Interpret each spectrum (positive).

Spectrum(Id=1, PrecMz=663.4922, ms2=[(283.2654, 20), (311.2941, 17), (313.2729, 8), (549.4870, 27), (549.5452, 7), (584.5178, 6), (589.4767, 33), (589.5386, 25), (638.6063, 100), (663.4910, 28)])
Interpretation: Ion formula probably C41H68NaO5+. This ion alone may not settle the call. Some main peaks are unassigned, so the spectrum may be mixed. RT 449 s.

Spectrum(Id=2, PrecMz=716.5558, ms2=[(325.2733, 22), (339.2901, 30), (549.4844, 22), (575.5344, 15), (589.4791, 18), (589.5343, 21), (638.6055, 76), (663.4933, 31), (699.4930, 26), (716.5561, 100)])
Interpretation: Ion formula probably C40H79NO7P+. RT 449 s.

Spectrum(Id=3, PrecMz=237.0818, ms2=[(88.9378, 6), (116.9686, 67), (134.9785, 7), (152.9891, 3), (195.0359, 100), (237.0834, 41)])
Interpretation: Probably not a sample metabolite as such: calcium adduct ion, CaC8H21O3S+. Confidence 0.93. RT 453 s.

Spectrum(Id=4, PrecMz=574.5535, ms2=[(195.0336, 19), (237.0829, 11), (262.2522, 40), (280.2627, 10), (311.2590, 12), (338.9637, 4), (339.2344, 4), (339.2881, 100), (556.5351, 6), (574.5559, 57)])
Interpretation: The ion is C38H72NO2+. This ion alone may not settle the call. Some main peaks are unassigned, so the spectrum may be mixed. RT 453 s.

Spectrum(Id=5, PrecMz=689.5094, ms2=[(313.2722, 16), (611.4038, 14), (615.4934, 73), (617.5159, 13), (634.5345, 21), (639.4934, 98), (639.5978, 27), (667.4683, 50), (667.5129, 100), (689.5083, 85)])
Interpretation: Ion formula probably C43H70NaO5+. This ion alone may not settle the call. RT 454 s.

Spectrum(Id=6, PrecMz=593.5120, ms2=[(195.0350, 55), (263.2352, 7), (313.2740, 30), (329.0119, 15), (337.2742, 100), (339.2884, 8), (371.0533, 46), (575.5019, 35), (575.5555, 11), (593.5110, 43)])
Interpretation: Ion formula probably C37H69O5+. This scan alone may not settle the call. Confidence 0.87. RT 456 s.
Annotated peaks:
- 313.2740 = C19H37O3+
- 337.2742 = C21H37O3+
- 339.2884 = C21H39O3+
- 575.5019 = C37H67O4+ (loss of H2O)
- 593.5110 = C37H69O5+ (precursor)

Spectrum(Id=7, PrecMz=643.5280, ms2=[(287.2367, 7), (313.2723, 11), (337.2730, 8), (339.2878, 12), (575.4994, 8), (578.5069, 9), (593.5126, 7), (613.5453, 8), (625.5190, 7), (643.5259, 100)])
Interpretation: Ion C41H71O5+, likely [M+H]+ of C41H70O5; structure open. Likely class: Glycerolipids. Confidence 0.79. RT 456 s.
Annotated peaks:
- 287.2367 = C20H31O+
- 313.2723 = C19H37O3+
- 337.2730 = C21H37O3+
- 339.2878 = C21H39O3+
- 578.5069 = C40H66O2+•
- 593.5126 = C37H69O5+ (loss of C4H2)
- 625.5190 = C41H69O4+ (loss of H2O)
- 643.5259 = C41H71O5+ (precursor)

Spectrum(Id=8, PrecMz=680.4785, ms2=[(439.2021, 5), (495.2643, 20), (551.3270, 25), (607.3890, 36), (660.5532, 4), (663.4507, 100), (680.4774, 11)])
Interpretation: Likely Tris(2,4-di-tert-butylphenyl)phosphate, CC(C)(C)c1ccc(OP(=O)(Oc2ccc(C(C)(C)C)cc2C(C)(C)C)Oc2ccc(C(C)(C)C)cc2C(C)(C)C)c(C(C)(C)C)c1 (C42H63O4P, [M+NH4]+). Likely class: Organic phosphoric acids and derivatives. Confidence 0.73. RT 456 s.
Annotated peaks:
- 439.2021 = C26H32O4P+
- 495.2643 = C30H40O4P+
- 551.3270 = C34H48O4P+
- 607.3890 = C38H56O4P+ (loss of C4H11N)
- 663.4507 = C42H64O4P+ (loss of NH3)
- 680.4774 = C42H67NO4P+ (precursor)
Ranked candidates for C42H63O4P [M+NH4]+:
- Tris(2,4-di-tert-butylphenyl)phosphate, CC(C)(C)c1ccc(OP(=O)(Oc2ccc(C(C)(C)C)cc2C(C)(C)C)Oc2ccc(C(C)(C)C)cc2C(C)(C)C)c(C(C)(C)C)c1, p=73%
- tris(3,5-ditert-butylphenyl) phosphate, CC(C)(C)c1cc(OP(=O)(Oc2cc(C(C)(C)C)cc(C(C)(C)C)c2)Oc2cc(C(C)(C)C)cc(C(C)(C)C)c2)cc(C(C)(C)C)c1, p=4%
- not listed, p=23%

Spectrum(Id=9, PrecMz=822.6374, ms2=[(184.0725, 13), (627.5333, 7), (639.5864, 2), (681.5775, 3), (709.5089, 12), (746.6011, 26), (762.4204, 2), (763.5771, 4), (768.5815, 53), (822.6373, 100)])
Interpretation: Ion C48H89NO7P+, likely [M+H]+ of C48H88NO7P; structure open. This scan alone may not settle the call. Confidence 0.71. RT 457 s.
Annotated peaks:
- 184.0725 = C5H15NO4P+
- 627.5333 = C41H71O4+
- 709.5089 = C40H72NO7P+•
- 746.6011 = C46H83O5P+•
- 768.5815 = C48H81O5P+•
- 822.6373 = C48H89NO7P+ (precursor)

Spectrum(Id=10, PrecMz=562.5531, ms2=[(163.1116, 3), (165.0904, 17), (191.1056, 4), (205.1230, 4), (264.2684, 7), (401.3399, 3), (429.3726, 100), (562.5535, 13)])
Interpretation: Ion formula probably C37H72NO2+. This scan alone may not settle the call. Some main peaks are unassigned, so the spectrum may be mixed. RT 458 s.

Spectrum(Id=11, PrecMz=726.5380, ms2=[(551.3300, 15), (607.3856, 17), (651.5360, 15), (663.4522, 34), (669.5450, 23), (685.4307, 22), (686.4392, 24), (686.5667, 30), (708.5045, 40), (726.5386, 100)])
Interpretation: The ion is C39H78NNaO7P+. This ion alone may not settle the call. RT 459 s.

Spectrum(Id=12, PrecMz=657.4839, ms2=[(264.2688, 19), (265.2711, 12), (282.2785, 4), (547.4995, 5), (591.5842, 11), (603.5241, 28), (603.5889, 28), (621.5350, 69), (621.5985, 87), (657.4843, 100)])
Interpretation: The ion is C39H70KO5+. This ion alone may not settle the call. Some main peaks are unassigned, so the spectrum may be mixed. RT 461 s.

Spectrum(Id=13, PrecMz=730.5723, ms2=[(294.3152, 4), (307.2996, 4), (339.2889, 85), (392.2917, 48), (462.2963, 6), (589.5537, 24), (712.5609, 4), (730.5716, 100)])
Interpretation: A weak lead: PE O-36:2, C41H80NO7P, [M+H]+. Confidence 0.55. RT 461 s.
Annotated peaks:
- 294.3152 = C20H40N+
- 307.2996 = C21H39O+
- 339.2889 = C21H39O3+
- 392.2917 = C20H43NO4P+
- 462.2963 = C23H45NO6P+
- 589.5537 = C39H73O3+
- 712.5609 = C41H79NO6P+ (loss of H2O)
- 730.5716 = C41H81NO7P+ (precursor)

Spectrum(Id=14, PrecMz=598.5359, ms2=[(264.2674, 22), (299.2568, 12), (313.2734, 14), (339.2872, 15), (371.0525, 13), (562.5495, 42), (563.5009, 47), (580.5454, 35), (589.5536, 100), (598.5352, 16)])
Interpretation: The ion is C36H72NO5+. Some main peaks are unassigned, so the spectrum may be mixed. RT 463 s.

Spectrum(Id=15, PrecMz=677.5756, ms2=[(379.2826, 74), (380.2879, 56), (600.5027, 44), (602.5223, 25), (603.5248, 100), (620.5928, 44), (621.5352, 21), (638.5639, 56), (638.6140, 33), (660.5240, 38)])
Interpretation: Reads as inorganic or metal-containing ion. This scan alone may not settle the call. Confidence 0.55. RT 464 s.

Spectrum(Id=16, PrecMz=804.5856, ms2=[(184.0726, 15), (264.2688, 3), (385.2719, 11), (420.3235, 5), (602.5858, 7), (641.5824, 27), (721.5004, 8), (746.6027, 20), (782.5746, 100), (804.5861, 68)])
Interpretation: The ion is C47H83NO7P+. This scan alone may not settle the call. RT 464 s.

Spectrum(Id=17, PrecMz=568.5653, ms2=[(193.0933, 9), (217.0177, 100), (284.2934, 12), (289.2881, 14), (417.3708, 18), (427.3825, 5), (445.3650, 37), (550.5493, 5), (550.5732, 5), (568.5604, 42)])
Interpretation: Ion formula probably C36H74NO3+. RT 465 s.

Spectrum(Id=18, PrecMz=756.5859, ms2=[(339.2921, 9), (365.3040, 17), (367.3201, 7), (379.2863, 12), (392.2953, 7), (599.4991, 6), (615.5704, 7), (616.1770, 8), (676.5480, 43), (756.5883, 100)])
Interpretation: The ion is C43H83NO7P+. Likely class: Glycerophospholipids. Confidence 0.95. RT 466 s.
Annotated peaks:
- 339.2921 = C24H37N+•
- 365.3040 = C23H41O3+
- 367.3201 = C23H43O3+
- 379.2863 = C23H39O4+
- 392.2953 = C27H38NO+
- 615.5704 = C41H75O3+
- 756.5883 = C43H83NO7P+ (precursor)

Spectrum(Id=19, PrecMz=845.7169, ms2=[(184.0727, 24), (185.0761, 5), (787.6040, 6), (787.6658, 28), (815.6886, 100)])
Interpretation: A weak lead: HexCer 42:1;O3, C48H93NO9, [M+NH4]+. This scan alone may not settle the call. Confidence 0.65. RT 467 s.
Annotated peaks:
- 184.0727 = C9H12O4+•
- 787.6658 = C46H91O9+ (loss of C2H6N2)

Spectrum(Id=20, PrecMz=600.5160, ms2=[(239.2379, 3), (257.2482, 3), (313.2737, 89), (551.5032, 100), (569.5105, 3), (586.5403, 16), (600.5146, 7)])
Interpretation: The ion is C35H70NO6+. RT 470 s.

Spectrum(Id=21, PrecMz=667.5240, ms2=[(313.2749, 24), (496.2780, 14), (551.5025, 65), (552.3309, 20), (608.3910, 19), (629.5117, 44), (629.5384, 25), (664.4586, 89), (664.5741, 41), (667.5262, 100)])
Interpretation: Ion formula probably C41H72NaO5+. This scan alone may not settle the call. RT 471 s.

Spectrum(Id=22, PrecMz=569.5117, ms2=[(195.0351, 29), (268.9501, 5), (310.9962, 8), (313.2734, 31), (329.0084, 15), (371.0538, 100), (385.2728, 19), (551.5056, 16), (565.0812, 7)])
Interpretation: The ion is C35H69O5+. Some main peaks are unassigned, so the spectrum may be mixed. RT 473 s.

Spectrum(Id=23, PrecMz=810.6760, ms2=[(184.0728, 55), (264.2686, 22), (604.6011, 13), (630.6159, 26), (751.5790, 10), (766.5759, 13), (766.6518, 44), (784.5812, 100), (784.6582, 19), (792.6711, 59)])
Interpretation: Mass differences fit H2O to 792.6711, C6H12O6 to 630.6159. RT 474 s.

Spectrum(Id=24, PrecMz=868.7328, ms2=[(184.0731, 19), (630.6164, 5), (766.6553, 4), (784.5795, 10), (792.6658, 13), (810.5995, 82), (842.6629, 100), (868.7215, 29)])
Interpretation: Ion formula probably C55H98NO6+. This scan alone may not settle the call. Some main peaks are unassigned, so the spectrum may be mixed. RT 475 s.

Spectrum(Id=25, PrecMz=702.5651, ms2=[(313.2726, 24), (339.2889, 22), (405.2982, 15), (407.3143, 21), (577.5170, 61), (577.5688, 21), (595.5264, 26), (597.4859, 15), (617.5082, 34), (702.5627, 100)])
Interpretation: Ion formula probably C43H76NO6+. This scan alone may not settle the call. Confidence 0.74. RT 477 s.
Annotated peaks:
- 313.2726 = C19H37O3+
- 339.2889 = C21H39O3+
- 405.2982 = C25H41O4+
- 407.3143 = C25H43O4+
- 577.5170 = C37H69O4+
- 577.5688 = C42H73+
- 597.4859 = C39H65O4+
- 702.5627 = C43H76NO6+ (precursor)

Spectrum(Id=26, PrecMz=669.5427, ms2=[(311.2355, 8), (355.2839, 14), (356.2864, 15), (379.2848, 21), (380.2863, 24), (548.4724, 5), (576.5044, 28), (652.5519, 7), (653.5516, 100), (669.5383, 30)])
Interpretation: The ion is C43H73O5+. This ion alone may not settle the call. RT 479 s.

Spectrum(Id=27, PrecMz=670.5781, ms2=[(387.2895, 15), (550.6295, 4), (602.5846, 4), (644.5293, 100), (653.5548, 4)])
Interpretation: Reads as inorganic or metal-containing ion. Confidence 0.65. RT 481 s.

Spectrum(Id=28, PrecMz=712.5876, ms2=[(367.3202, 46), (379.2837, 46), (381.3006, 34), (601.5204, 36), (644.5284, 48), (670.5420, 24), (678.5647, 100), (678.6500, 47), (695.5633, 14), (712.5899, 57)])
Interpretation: The ion is C45H78NO5+. Likely class: Glycerolipids. This scan alone may not settle the call. Confidence 0.91. RT 482 s.
Annotated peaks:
- 367.3202 = C23H43O3+
- 379.2837 = C23H39O4+
- 381.3006 = C23H41O4+
- 601.5204 = C39H69O4+
- 644.5284 = C40H70NO5+ (loss of C5H8)
- 670.5420 = C42H72NO5+ (loss of C3H6)
- 695.5633 = C45H75O5+ (loss of NH3)
- 712.5899 = C45H78NO5+ (precursor)

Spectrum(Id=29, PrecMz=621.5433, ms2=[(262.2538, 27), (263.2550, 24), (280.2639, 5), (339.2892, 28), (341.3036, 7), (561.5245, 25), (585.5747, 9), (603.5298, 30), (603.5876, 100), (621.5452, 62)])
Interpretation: Ion formula probably C39H73O5+. RT 483 s.

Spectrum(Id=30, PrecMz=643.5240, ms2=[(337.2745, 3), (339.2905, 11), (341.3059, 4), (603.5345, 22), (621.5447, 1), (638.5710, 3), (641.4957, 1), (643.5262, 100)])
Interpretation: Ion formula probably C39H72NaO5+. RT 483 s.
Annotated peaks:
- 337.2745 = C21H37O3+
- 339.2905 = C21H39O3+
- 341.3059 = C21H41O3+
- 643.5262 = C39H72NaO5+ (precursor)

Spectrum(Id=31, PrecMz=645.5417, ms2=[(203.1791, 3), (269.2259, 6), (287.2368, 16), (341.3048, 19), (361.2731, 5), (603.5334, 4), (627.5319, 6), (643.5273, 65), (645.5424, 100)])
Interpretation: Ion formula probably C41H73O5+. RT 483 s.

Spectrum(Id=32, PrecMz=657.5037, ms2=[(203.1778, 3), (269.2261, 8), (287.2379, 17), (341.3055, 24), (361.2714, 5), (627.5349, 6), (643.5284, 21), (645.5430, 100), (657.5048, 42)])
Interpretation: Ion formula probably C39H70NaO6+. This ion alone may not settle the call. Some main peaks are unassigned, so the spectrum may be mixed. RT 483 s.

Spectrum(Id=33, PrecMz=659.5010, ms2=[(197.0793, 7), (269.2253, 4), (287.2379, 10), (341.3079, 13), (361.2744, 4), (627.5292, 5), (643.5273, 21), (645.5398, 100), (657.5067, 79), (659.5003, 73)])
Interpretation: The ion is C39H72KO5+. This ion alone may not settle the call. Some main peaks are unassigned, so the spectrum may be mixed. RT 484 s.

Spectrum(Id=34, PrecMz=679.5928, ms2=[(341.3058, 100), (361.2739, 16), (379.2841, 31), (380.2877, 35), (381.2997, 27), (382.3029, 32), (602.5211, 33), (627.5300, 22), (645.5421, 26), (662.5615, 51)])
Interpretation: Ion formula probably C41H79N2O5+. This ion alone may not settle the call. RT 484 s.

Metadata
Source: Rattus norvegicus
Study design: Rats received bilateral rotator cuff tears of the supraspinatus muscle. Muscle lipidomes were profiled at 0, 10, 30 and 60 days after surgery to follow changes over time.
Preparation in this study: Lipid extraction from supraspinatus muscle.
Material: supraspinatus muscle
Health: rotator cuff tear
Setting: right shoulder
Time: 10 days after surgery
Project: Metabolomics Workbench ST000666 - GNPS - Rat Rotator Cuff Lipidomics
